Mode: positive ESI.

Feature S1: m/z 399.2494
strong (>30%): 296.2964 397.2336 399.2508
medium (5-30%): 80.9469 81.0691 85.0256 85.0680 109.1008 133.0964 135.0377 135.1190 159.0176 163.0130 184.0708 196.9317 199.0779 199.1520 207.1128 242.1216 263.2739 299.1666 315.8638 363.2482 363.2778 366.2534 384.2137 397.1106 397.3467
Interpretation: Small ions: 133.0964 C5H13N2O2+, 109.1008 C8H13+, 81.0691 C6H9+. No confident formula. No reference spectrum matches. It comes off at 431 s.

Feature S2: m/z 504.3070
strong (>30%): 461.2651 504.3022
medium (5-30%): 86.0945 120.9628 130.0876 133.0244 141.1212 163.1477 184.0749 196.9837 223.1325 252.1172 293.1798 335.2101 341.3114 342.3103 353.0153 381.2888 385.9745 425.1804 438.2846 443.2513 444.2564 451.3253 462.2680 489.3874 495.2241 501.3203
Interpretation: The ion is C23H48NNaO7P+. A better scan would help confirm this. It comes off at 487 s.

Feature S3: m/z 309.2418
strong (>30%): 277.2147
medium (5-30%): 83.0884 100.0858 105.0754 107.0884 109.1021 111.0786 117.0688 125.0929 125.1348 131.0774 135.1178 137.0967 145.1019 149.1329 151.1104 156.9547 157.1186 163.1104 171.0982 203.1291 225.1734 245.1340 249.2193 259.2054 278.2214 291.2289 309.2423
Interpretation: Tentative composition C19H33O3+. It comes off at 458 s.

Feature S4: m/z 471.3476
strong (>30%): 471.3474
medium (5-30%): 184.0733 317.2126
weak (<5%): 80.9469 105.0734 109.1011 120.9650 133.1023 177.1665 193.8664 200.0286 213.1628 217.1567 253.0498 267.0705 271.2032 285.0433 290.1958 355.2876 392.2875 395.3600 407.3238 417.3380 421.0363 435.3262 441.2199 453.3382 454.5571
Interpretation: Mass differences fit 2 H2O to 435.3262. Small ions: 109.1011 C8H13+. No confident formula. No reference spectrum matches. It comes off at 467 s.

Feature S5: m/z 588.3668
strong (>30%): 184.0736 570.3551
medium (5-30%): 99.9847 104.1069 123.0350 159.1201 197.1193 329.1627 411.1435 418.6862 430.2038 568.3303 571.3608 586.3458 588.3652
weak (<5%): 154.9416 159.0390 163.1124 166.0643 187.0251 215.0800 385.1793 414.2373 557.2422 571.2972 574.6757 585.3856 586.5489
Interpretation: A weak lead: PC 22:3, C30H54NO8P, [M+H]+. A better scan would help confirm this. It comes off at 381 s.
Fragment ions: 588.3652 = C30H55NO8P+ (precursor); 570.3551 = C30H53NO7P+; 184.0736 = C5H15NO4P+; 166.0643 = C12H8N+; 104.1069 = C5H14NO+

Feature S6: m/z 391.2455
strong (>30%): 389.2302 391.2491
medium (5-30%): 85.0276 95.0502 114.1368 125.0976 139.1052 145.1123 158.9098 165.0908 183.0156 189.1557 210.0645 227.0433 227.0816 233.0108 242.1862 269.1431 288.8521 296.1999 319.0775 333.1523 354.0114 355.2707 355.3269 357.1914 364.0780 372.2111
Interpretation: Small ions: 165.0908 C10H13O2+, 85.0276 C4H5O2+. No confident formula. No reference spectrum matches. It comes off at 380 s.

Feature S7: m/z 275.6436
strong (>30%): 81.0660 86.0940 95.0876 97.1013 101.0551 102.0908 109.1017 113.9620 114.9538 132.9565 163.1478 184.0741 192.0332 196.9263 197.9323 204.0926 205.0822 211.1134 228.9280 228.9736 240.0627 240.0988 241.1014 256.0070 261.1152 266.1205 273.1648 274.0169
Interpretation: No confident formula. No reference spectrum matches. It comes off at 402 s.

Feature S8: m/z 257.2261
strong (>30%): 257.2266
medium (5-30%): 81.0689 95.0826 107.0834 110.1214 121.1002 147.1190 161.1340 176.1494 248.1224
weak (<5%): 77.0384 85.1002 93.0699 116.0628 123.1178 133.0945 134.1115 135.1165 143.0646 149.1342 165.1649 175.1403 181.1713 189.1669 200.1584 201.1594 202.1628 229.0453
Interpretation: Tentative composition C19H29+. It comes off at 399 s.

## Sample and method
Species: Homo sapiens
Instrument: maXis 4G
Preparation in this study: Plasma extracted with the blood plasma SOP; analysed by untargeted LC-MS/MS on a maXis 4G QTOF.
Clinical group: liver cirrhosis
Material: blood plasma
Study: Nobel twin study blood plasma
MassIVE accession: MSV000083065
